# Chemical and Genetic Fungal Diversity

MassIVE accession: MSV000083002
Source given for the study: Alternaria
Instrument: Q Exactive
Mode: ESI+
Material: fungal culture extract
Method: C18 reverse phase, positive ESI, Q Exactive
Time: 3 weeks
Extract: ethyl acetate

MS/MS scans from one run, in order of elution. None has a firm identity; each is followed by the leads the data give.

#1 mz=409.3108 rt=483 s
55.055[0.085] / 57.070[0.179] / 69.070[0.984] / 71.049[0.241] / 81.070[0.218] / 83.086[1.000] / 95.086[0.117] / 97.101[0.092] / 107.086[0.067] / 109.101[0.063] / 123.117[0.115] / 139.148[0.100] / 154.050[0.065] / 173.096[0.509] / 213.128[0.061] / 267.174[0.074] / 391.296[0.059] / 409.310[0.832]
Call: Composition C28H41O2+; not identified further. A better scan would help confirm this.
Assigned peaks: m/z 409.310 C28H41O2+ precursor; m/z 267.174 C19H23O+; m/z 213.128 C15H17O+; m/z 173.096 C12H13O+; m/z 139.148 C10H19+; m/z 123.117 C9H15+; m/z 109.101 C8H13+; m/z 107.086 C8H11+; m/z 97.101 C7H13+; m/z 95.086 C7H11+; m/z 83.086 C6H11+; m/z 81.070 C6H9+; m/z 71.049 C4H7O+; m/z 69.070 C5H9+; m/z 57.070 C4H9+; m/z 55.055 C4H7+

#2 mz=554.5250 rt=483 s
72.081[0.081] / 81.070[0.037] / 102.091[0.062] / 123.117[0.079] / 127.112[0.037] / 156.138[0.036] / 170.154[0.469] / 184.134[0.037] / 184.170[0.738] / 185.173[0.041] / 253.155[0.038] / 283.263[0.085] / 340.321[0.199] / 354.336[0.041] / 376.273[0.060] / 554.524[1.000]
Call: Best ion formula, uncertain: C33H68N3O3+. This ion alone may not settle the call.
Assigned peaks: m/z 554.524 C33H68N3O3+ precursor; m/z 354.336 C22H44NO2+; m/z 340.321 C21H42NO2+; m/z 283.263 C18H35O2+; m/z 184.170 C11H22NO+; m/z 184.134 C10H18NO2+; m/z 170.154 C10H20NO+; m/z 156.138 C9H18NO+; m/z 127.112 C8H15O+; m/z 123.117 C9H15+; m/z 102.091 C5H12NO+; m/z 81.070 C6H9+; m/z 72.081 C4H10N+

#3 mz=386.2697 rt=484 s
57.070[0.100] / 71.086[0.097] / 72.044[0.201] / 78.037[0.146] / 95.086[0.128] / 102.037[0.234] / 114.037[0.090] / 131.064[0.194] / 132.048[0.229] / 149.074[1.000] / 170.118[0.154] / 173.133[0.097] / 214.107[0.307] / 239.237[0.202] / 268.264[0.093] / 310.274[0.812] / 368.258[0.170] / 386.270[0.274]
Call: Likely formula C24H35NO3 ([M+H]+, ion C24H36NO3+). Some main peaks are unassigned, so the spectrum may be mixed.

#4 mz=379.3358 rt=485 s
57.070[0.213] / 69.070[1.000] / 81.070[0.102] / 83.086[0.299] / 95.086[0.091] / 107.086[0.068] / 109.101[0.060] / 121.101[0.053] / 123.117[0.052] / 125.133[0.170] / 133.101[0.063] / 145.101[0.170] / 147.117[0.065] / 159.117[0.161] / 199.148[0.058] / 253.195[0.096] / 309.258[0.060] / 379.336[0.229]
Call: [M+H-H2O]+ of C28H44O; best candidate, uncertain: Ergosterol, CC(C)C(C)C=CC(C)C1CCC2C3=CC=C4CC(O)CCC4(C)C3CCC21C. Class: Steroids and steroid derivatives.
Assigned peaks: m/z 379.336 C28H43+ precursor; m/z 309.258 C23H33+ (loss of C5H10); m/z 253.195 C19H25+; m/z 199.148 C15H19+; m/z 159.117 C12H15+; m/z 147.117 C11H15+; m/z 145.101 C11H13+; m/z 133.101 C10H13+; m/z 125.133 C9H17+; m/z 123.117 C9H15+; m/z 121.101 C9H13+; m/z 109.101 C8H13+; m/z 107.086 C8H11+; m/z 95.086 C7H11+; m/z 83.086 C6H11+; m/z 81.070 C6H9+; m/z 69.070 C5H9+; m/z 57.070 C4H9+
Possible structures for C28H44O [M+H-H2O]+ (probability): Ergosterol, CC(C)C(C)C=CC(C)C1CCC2C3=CC=C4CC(O)CCC4(C)C3CCC21C (0.70); none of these (0.30)

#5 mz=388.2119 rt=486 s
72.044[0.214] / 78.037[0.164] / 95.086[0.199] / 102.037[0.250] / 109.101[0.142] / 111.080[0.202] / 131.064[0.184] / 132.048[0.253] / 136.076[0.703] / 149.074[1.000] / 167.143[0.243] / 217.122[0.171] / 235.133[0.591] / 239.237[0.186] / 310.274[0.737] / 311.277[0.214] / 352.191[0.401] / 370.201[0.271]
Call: Likely formula C22H29NO5 ([M+H]+, ion C22H30NO5+).
Assigned peaks: m/z 370.201 C22H28NO4+ (loss of H2O); m/z 352.191 C22H26NO3+ (loss of 2 H2O); m/z 235.133 C14H19O3+; m/z 217.122 C14H17O2+; m/z 167.143 C11H19O+; m/z 136.076 C8H10NO+; m/z 111.080 C7H11O+; m/z 109.101 C8H13+; m/z 95.086 C7H11+; m/z 72.044 C3H6NO+
Possible structures for C22H29NO5 [M+H]+ (probability): CCC(C)CC(C)C=C(C)C(O)=C1C(=O)NC(C(O)c2ccc(O)cc2)C1=O (in silico) (0.14); none of these (0.86)

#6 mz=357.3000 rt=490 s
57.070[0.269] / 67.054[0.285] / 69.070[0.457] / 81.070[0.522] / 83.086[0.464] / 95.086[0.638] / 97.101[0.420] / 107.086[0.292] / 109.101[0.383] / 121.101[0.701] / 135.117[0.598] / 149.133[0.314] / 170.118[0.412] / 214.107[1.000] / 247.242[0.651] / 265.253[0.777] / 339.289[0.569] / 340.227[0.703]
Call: Composition C21H41O4+; not identified further. Class: Glycerolipids.
Assigned peaks: m/z 339.289 C21H39O3+ (loss of H2O); m/z 265.253 C18H33O+ (loss of C3H8O3); m/z 247.242 C18H31+; m/z 149.133 C11H17+; m/z 135.117 C10H15+; m/z 121.101 C9H13+; m/z 109.101 C8H13+; m/z 107.086 C8H11+; m/z 97.101 C7H13+; m/z 95.086 C7H11+; m/z 83.086 C6H11+; m/z 81.070 C6H9+; m/z 69.070 C5H9+; m/z 67.054 C5H7+; m/z 57.070 C4H9+

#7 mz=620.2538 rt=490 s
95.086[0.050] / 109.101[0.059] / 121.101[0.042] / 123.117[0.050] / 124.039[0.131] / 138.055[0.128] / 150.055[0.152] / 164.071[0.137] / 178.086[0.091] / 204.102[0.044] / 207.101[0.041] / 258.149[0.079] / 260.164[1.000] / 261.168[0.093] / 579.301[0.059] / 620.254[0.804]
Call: Ranked ion formulas (unconfirmed): C27H42NO15+ (score 0.60, explains 91%). Assuming C27H42NO15+: assigned ions: 260.164 C16H22NO2+, 258.149 C16H20NO2+, 207.101 C12H15O3+, 204.102 C12H14NO2+, 178.086 C10H12NO2+, 164.071 C9H10NO2+, 150.055 C8H8NO2+, 123.117 C9H15+, 121.101 C9H13+, 109.101 C8H13+, 95.086 C7H11+.

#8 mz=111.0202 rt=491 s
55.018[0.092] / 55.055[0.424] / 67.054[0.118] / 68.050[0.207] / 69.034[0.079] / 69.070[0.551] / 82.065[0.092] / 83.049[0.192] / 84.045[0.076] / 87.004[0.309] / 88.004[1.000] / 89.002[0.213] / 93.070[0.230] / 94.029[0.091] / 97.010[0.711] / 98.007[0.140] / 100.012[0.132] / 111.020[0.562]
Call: By mass alone: 55.018 C3H3O+.

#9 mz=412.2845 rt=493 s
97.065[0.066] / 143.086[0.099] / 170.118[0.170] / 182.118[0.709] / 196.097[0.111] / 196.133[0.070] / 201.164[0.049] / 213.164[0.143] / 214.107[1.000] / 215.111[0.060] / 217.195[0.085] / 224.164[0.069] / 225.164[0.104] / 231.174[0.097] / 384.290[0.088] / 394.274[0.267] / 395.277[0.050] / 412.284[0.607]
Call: Composition C26H38NO3+; not identified further. Class: Prenol lipids.
Assigned peaks: m/z 412.284 C26H38NO3+ precursor; m/z 394.274 C26H36NO2+ (loss of H2O); m/z 384.290 C25H38NO2+ (loss of CO); m/z 231.174 C16H23O+; m/z 225.164 C17H21+; m/z 224.164 C13H22NO2+; m/z 217.195 C16H25+; m/z 213.164 C16H21+; m/z 201.164 C15H21+; m/z 196.133 C11H18NO2+; m/z 196.097 C10H14NO3+; m/z 182.118 C10H16NO2+; m/z 170.118 C9H16NO2+; m/z 143.086 C11H11+; m/z 97.065 C6H9O+

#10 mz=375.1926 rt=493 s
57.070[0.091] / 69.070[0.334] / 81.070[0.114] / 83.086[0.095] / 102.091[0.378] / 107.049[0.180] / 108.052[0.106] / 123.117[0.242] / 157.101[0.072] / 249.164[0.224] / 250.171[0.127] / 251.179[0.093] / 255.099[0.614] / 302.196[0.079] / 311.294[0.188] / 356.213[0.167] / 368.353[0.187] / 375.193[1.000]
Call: Likely formula C23H28O3 ([M+Na]+, ion C23H28NaO3+). This ion alone may not settle the call.
Assigned peaks: m/z 375.193 C23H28NaO3+ precursor; m/z 255.099 C14H16NaO3+; m/z 251.179 C19H23+; m/z 250.171 C19H22+•; m/z 249.164 C19H21+; m/z 157.101 C12H13+; m/z 123.117 C9H15+; m/z 107.049 C7H7O+; m/z 83.086 C6H11+; m/z 81.070 C6H9+; m/z 69.070 C5H9+; m/z 57.070 C4H9+

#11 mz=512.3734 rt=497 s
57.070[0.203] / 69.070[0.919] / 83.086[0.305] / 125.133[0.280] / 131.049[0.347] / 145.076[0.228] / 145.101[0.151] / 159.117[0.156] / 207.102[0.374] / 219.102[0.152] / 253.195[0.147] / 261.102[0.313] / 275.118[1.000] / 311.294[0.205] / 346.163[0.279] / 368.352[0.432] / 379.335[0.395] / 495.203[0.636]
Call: Likely formula C32H49NO4 ([M+H]+, ion C32H50NO4+). A better scan would help confirm this.
Assigned peaks: m/z 379.335 C28H43+; m/z 311.294 C20H39O2+; m/z 253.195 C19H25+; m/z 219.102 C13H15O3+; m/z 207.102 C12H15O3+; m/z 159.117 C12H15+; m/z 145.101 C11H13+; m/z 131.049 C9H7O+; m/z 125.133 C9H17+; m/z 83.086 C6H11+; m/z 69.070 C5H9+; m/z 57.070 C4H9+
Possible structures for C32H49NO4 [M+H]+ (probability): 1-(ergostan-3beta-yl)-aspartate, CC(C)C(C)C=CC(C)C1CCC2C3=CC=C4CC(OC(=O)C(N)CC(=O)O)CCC4(C)C3CCC21C (0.21); none of these (0.79)

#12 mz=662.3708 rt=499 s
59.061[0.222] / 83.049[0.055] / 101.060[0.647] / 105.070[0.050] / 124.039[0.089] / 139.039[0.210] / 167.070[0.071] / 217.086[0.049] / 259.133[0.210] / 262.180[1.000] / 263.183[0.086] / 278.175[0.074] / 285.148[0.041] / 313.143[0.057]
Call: By mass alone: 139.039 C7H7O3+, 124.039 C6H6NO2+, 101.060 C5H9O2+, 83.049 C5H7O+, 59.061 C2H7N2+.

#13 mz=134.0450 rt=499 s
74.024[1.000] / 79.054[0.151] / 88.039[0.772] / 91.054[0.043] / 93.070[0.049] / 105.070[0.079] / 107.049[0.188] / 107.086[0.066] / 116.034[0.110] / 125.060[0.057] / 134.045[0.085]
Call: [M+H]+ of C4H7NO4, probably Aspartic acid, NC(CC(=O)O)C(=O)O. Class: Carboxylic acids and derivatives. A better scan would help confirm this.
Assigned peaks: m/z 134.045 C4H8NO4+ precursor; m/z 116.034 C4H6NO3+ (loss of H2O); m/z 88.039 C3H6NO2+ (loss of CH2O2); m/z 74.024 C2H4NO2+ (loss of C2H4O2)
Possible structures for C4H7NO4 [M+H]+ (probability): Aspartic acid, NC(CC(=O)O)C(=O)O (0.76); 2-acetyloxy-2-aminoacetic acid, CC(=O)OC(N)C(=O)O (0.03); none of these (0.21)

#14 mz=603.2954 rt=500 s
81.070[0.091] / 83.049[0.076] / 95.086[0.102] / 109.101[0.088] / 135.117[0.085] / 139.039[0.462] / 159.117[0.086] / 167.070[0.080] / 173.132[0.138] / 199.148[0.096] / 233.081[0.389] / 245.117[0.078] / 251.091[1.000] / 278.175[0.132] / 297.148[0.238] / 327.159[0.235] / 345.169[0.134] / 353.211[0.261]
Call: Ranked ion formulas (unconfirmed): C36H43O8+ (score 0.89, explains 96%). If right, neutral C36H42O8, [M+H]+. Assuming C36H43O8+: fragments: 353.211 C23H29O3+, 345.169 C20H25O5+, 327.159 C20H23O4+, 297.148 C19H21O3+, 251.091 C13H15O5+, 245.117 C15H17O3+, 233.081 C13H13O4+, 199.148 C15H19+, 173.132 C13H17+, 167.070 C9H11O3+, 159.117 C12H15+, 139.039 C7H7O3+, 135.117 C10H15+, 109.101 C8H13+, 95.086 C7H11+, 83.049 C5H7O+, 81.070 C6H9+.

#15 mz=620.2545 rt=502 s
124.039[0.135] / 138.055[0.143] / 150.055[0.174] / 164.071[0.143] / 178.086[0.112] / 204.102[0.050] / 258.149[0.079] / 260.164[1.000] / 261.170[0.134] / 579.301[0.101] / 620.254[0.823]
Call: Ranked ion formulas (unconfirmed): C27H42NO15+ (score 0.85, explains 95%). Assuming C27H42NO15+: fragment formulas: 260.164 C16H22NO2+, 258.149 C16H20NO2+, 204.102 C12H14NO2+, 178.086 C10H12NO2+, 164.071 C9H10NO2+, 150.055 C8H8NO2+.

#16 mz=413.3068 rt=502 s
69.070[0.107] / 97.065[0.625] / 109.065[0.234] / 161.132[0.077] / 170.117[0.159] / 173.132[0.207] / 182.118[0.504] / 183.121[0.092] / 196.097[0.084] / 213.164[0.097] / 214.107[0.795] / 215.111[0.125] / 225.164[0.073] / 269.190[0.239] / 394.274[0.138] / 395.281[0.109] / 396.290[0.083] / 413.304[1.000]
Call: Best ion formula, uncertain: C27H41O3+.

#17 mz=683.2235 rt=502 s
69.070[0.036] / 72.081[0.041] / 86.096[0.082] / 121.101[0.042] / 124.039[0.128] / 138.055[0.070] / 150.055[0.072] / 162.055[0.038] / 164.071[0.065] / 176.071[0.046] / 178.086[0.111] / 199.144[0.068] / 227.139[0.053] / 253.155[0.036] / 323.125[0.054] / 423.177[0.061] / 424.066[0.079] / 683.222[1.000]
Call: By mass alone: 138.055 C7H8NO2+, 124.039 C6H6NO2+, 121.101 C9H13+, 86.096 C5H12N+, 72.081 C4H10N+, 69.070 C5H9+. Often a marker: 86.096 (leucine or isoleucine immonium); isomers are possible. Ranked ion formulas (unconfirmed): C37H35N2O11+ (score 0.25, explains 95%).

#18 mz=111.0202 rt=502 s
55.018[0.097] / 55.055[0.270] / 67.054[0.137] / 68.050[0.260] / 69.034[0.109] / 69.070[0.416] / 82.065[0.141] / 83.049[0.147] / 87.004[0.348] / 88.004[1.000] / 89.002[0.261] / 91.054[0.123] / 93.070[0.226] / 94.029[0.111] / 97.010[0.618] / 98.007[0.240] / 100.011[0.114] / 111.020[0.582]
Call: By mass alone: 55.018 C3H3O+.

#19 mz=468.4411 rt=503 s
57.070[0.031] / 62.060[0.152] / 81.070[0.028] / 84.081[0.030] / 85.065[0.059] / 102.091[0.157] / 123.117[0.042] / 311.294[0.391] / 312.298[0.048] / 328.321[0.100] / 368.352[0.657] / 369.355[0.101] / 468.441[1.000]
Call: [M+H]+ of C29H57NO3; probably CCCCCCCCCCCCCCCCCC(=O)OCCN1C(C)(C)CC(O)CC1(C)C or a near isomer. Class: Fatty Acyls.
Assigned peaks: m/z 468.441 C29H58NO3+ precursor; m/z 368.352 C23H46NO2+; m/z 328.321 C20H42NO2+; m/z 311.294 C20H39O2+; m/z 123.117 C9H15+; m/z 102.091 C5H12NO+; m/z 85.065 C5H9O+; m/z 84.081 C5H10N+; m/z 81.070 C6H9+; m/z 62.060 C2H8NO+; m/z 57.070 C4H9+
Possible structures for C29H57NO3 [M+H]+ (probability): CCCCCCCCCCCCCCCCCC(=O)OCCN1C(C)(C)CC(O)CC1(C)C (0.71); none of these (0.29)

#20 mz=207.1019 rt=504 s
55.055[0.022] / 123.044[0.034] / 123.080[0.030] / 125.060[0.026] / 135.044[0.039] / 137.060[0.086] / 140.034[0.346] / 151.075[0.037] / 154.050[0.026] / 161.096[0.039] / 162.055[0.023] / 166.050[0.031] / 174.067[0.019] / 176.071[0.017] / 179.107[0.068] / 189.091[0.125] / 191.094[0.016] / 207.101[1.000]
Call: Composition C12H15O3+; not identified further.
Assigned peaks: m/z 207.101 C12H15O3+ precursor; m/z 189.091 C12H13O2+ (loss of H2O); m/z 179.107 C11H15O2+ (loss of CO); m/z 161.096 C11H13O+ (loss of CH2O2); m/z 151.075 C9H11O2+ (loss of C3H4O); m/z 137.060 C8H9O2+ (loss of C4H6O); m/z 135.044 C8H7O2+ (loss of C4H8O); m/z 125.060 C7H9O2+ (loss of C5H6O); m/z 123.080 C8H11O+ (loss of C4H4O2); m/z 123.044 C7H7O2+ (loss of C5H8O); m/z 55.055 C4H7+

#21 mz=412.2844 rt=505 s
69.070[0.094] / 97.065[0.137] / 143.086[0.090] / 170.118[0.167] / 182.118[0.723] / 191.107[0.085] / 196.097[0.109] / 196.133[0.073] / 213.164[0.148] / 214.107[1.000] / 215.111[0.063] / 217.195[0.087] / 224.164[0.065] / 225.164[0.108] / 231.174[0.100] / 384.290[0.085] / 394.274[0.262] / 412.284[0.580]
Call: Composition C26H38NO3+; not identified further. Class: Prenol lipids.
Assigned peaks: m/z 412.284 C26H38NO3+ precursor; m/z 394.274 C26H36NO2+ (loss of H2O); m/z 384.290 C25H38NO2+ (loss of CO); m/z 231.174 C16H23O+; m/z 225.164 C17H21+; m/z 224.164 C13H22NO2+; m/z 217.195 C16H25+; m/z 213.164 C16H21+; m/z 196.133 C11H18NO2+; m/z 196.097 C10H14NO3+; m/z 191.107 C12H15O2+; m/z 182.118 C10H16NO2+; m/z 170.118 C9H16NO2+; m/z 143.086 C11H11+; m/z 97.065 C6H9O+; m/z 69.070 C5H9+

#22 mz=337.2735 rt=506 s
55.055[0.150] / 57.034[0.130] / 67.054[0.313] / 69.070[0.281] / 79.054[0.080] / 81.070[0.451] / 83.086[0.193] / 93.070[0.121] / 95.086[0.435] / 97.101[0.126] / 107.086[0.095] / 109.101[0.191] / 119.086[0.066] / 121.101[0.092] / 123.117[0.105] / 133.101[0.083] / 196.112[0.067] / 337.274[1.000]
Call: Likely the lipid MG 18:2 (C21H38O4, [M+H-H2O]+).
Assigned peaks: m/z 337.274 C21H37O3+ precursor; m/z 133.101 C10H13+; m/z 123.117 C9H15+; m/z 121.101 C9H13+; m/z 119.086 C9H11+; m/z 109.101 C8H13+; m/z 107.086 C8H11+; m/z 97.101 C7H13+; m/z 95.086 C7H11+; m/z 93.070 C7H9+; m/z 83.086 C6H11+; m/z 81.070 C6H9+; m/z 79.054 C6H7+; m/z 69.070 C5H9+; m/z 67.054 C5H7+; m/z 57.034 C3H5O+; m/z 55.055 C4H7+

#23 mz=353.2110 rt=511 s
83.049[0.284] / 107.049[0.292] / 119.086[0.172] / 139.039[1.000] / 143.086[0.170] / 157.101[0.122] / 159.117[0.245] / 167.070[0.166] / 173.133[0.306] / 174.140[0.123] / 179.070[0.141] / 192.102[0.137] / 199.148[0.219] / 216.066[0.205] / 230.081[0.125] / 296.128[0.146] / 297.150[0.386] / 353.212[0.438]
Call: Likely formula C23H28O3 ([M+H]+, ion C23H29O3+).
Assigned peaks: m/z 353.212 C23H29O3+ precursor; m/z 297.150 C19H21O3+ (loss of C4H8); m/z 199.148 C15H19+; m/z 179.070 C10H11O3+; m/z 174.140 C13H18+•; m/z 173.133 C13H17+; m/z 167.070 C9H11O3+; m/z 159.117 C12H15+; m/z 157.101 C12H13+; m/z 143.086 C11H11+; m/z 139.039 C7H7O3+; m/z 119.086 C9H11+; m/z 107.049 C7H7O+; m/z 83.049 C5H7O+
Possible structures for C23H28O3 [M+H]+ (probability): Citreoviripyrone A, COc1cc(=O)oc(C=CC=CC2C(C)C3(C)C=C(C)C=C(C)C23)c1C (0.20); Citreomontanin, CC=C(C)C=C(C)C=C(C)C=CC=CC=Cc1oc(=O)cc(OC)c1C (0.18); none of these (0.62)

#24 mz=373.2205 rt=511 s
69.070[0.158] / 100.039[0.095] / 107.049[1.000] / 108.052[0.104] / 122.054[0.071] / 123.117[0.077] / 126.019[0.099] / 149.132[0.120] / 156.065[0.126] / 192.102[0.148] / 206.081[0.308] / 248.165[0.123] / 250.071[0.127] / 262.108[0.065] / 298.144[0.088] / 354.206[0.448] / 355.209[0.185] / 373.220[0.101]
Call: By mass alone: 156.065 C7H10NO3+, 149.132 C11H17+, 126.019 C5H4NO3+, 123.117 C9H15+, 107.049 C7H7O+, 100.039 C4H6NO2+, 69.070 C5H9+.

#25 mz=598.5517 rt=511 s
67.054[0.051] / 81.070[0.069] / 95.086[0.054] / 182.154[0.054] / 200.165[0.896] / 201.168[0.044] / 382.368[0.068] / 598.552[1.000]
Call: Best ion formula, uncertain: C35H72N3O4+.
Assigned peaks: m/z 598.552 C35H72N3O4+ precursor; m/z 382.368 C24H48NO2+; m/z 200.165 C11H22NO2+; m/z 182.154 C11H20NO+; m/z 95.086 C7H11+; m/z 81.070 C6H9+; m/z 67.054 C5H7+
